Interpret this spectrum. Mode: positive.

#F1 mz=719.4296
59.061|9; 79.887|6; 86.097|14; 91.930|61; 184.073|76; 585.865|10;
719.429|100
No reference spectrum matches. No confident formula. Low-mass fragments fit 86.097 C5H12N+, 59.061 C2H7N2+. It comes off at 10.4 min.

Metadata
Organism: Homo sapiens
Mass spectrometer: Q-Exactive
Preparation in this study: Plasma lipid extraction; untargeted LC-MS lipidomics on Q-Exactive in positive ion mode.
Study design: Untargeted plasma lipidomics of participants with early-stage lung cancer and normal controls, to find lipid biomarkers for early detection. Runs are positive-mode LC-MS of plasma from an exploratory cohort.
Material: plasma
Method: positive mode LC-MS, Q-Exactive
Clinical group: normal control
Project: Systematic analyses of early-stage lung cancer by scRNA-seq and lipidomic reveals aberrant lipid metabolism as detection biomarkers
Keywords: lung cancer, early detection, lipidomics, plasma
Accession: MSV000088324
